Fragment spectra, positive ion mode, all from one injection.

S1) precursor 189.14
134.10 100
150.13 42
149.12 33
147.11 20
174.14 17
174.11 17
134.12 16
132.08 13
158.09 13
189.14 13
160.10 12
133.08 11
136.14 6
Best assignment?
Ion formula C12H17N2+; adduct and structure open. This scan alone may not settle the call. Estimated probability 0.91. Retention time: 679 s.

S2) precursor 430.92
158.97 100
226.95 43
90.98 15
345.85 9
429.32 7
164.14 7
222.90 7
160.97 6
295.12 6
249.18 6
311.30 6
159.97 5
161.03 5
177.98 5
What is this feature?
Likely inorganic or metal-containing ion. Estimated probability 0.80. Retention time: 684 s.

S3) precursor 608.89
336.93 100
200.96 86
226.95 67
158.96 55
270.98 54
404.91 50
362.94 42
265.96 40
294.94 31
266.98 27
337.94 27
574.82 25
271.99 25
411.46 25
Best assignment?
Likely inorganic or metal-containing ion. Estimated probability 0.65. Retention time: 684 s.

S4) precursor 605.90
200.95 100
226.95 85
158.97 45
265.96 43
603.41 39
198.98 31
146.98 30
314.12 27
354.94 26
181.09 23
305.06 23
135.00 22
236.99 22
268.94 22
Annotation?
Likely inorganic or metal-containing ion. Estimated probability 0.65. Retention time: 687 s.

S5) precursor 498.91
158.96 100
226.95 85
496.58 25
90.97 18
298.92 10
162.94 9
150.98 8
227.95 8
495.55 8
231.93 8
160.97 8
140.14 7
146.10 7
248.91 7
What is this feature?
Likely inorganic or metal-containing ion. Estimated probability 0.65. Retention time: 691 s.

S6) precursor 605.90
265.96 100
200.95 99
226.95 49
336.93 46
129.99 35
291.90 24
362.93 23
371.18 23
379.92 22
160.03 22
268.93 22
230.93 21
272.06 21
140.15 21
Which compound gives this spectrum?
Likely inorganic or metal-containing ion. Estimated probability 0.65. Retention time: 693 s.

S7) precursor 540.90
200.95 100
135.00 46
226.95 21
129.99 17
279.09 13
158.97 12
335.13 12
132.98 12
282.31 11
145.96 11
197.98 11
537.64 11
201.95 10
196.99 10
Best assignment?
Likely inorganic or metal-containing ion. Estimated probability 0.65. Retention time: 696 s.

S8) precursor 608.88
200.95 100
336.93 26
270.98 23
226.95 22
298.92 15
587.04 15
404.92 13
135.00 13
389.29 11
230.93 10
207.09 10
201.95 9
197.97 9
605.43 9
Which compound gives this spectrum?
Likely inorganic or metal-containing ion. Estimated probability 0.65. Retention time: 697 s.

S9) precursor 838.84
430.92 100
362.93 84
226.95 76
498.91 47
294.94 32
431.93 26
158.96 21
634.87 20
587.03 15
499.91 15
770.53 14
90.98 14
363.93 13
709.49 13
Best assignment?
Probably not a sample metabolite as such: salt cluster ion, C12H12O24Na13+. This scan alone may not settle the call. Estimated probability 0.67. Retention time: 704 s.

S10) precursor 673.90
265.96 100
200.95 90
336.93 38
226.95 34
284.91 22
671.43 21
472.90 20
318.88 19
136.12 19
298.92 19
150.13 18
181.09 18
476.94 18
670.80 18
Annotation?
Likely inorganic or metal-containing ion. Estimated probability 0.65. Retention time: 705 s.

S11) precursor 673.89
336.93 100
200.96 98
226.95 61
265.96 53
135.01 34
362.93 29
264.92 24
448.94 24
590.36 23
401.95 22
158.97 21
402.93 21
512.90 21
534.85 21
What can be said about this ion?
Likely inorganic or metal-containing ion. Estimated probability 0.65. Retention time: 706 s.

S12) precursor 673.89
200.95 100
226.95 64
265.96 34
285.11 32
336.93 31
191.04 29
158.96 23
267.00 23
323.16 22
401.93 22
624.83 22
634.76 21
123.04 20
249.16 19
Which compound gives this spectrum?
Likely inorganic or metal-containing ion. Estimated probability 0.65. Retention time: 709 s.

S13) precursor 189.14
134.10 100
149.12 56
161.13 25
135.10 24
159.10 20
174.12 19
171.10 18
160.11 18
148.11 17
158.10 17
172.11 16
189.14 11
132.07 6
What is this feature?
Assigned ions: 160.11 C11H14N+, 134.10 C9H12N+. Ion formula C12H17N2+; adduct and structure open. Retention time: 712 s.

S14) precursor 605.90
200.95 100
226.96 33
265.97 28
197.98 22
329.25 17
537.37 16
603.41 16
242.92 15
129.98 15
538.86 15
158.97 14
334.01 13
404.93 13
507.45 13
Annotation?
Likely inorganic or metal-containing ion. Estimated probability 0.65. Retention time: 713 s.

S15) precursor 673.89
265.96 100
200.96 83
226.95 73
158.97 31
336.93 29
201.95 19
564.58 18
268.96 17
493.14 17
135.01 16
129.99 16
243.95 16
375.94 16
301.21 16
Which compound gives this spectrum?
Likely inorganic or metal-containing ion. Estimated probability 0.65. Retention time: 713 s.

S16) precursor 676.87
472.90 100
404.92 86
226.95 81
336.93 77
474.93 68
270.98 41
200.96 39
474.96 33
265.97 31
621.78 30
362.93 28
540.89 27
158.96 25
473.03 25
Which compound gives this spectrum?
Likely inorganic or metal-containing ion. Estimated probability 0.65. Retention time: 714 s.

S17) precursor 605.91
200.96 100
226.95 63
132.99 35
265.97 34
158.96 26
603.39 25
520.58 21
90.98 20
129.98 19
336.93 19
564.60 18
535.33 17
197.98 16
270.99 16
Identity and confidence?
Likely inorganic or metal-containing ion. Estimated probability 0.65. Retention time: 714 s.

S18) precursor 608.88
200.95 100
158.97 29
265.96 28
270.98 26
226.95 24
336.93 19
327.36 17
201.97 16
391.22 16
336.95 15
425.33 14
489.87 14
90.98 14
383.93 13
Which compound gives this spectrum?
Likely inorganic or metal-containing ion. Estimated probability 0.65. Retention time: 717 s.

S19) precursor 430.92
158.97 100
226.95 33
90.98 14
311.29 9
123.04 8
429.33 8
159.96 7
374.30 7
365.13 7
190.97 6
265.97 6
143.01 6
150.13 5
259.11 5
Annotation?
Likely inorganic or metal-containing ion. Estimated probability 0.80. Retention time: 718 s.

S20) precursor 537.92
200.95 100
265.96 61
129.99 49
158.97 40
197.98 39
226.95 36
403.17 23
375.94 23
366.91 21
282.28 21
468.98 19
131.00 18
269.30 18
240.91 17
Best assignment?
Likely inorganic or metal-containing ion. Estimated probability 0.65. Retention time: 730 s.

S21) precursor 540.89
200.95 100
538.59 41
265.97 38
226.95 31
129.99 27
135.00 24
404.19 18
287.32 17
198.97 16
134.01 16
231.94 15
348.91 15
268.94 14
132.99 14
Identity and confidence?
Likely inorganic or metal-containing ion. Estimated probability 0.65. Retention time: 732 s.

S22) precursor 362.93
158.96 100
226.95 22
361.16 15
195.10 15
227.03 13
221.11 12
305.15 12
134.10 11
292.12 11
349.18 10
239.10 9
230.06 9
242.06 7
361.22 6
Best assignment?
Likely inorganic or metal-containing ion. This scan alone may not settle the call. Estimated probability 0.66. Retention time: 733 s.

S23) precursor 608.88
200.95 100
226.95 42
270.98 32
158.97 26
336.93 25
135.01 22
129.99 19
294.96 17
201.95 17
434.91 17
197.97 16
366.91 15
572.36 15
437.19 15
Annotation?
Likely inorganic or metal-containing ion. Estimated probability 0.65. Retention time: 735 s.

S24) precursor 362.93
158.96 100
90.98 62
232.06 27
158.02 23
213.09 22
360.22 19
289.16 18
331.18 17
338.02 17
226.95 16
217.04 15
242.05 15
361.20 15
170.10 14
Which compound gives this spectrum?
Likely inorganic or metal-containing ion. This scan alone may not settle the call. Estimated probability 0.70. Retention time: 736 s.

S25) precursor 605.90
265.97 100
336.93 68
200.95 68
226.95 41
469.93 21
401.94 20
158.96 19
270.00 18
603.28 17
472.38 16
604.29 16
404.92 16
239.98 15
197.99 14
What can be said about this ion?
Likely inorganic or metal-containing ion. Estimated probability 0.65. Retention time: 738 s.

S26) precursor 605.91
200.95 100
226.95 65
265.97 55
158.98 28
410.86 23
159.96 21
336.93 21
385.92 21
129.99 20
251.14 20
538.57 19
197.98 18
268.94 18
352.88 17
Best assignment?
Likely inorganic or metal-containing ion. Estimated probability 0.65. Retention time: 741 s.

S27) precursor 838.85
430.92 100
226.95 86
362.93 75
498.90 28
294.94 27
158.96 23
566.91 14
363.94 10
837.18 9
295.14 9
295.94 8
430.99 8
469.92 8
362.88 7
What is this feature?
Probably not a sample metabolite as such: salt cluster ion, C12H12O24Na13+. This scan alone may not settle the call. Estimated probability 0.70. Retention time: 742 s.

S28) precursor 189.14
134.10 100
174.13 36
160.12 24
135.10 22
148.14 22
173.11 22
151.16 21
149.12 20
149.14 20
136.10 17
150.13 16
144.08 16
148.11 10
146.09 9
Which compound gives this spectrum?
Ion formula probably C12H17N2+. This scan alone may not settle the call. Retention time: 745 s.

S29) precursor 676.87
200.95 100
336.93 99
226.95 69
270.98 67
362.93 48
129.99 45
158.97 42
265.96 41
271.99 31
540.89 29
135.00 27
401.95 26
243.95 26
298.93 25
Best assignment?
Likely inorganic or metal-containing ion. Estimated probability 0.65. Retention time: 746 s.

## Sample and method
Species: Homo sapiens
Instrument: maXis
Preparation in this study: Sputum extracted sequentially with ethyl acetate then methanol, dried, redissolved in methanol. Bruker maXis qTOF, water/acetonitrile gradient with 0.1% formic acid, positive mode data-dependent MS/MS.
Sample: method: maXis qTOF, positive mode; material: sputum; extract: ethyl acetate then methanol; clinical group: cystic fibrosis
Data set: 4y longitudinal
Tags: cystic fibrosis, sputum
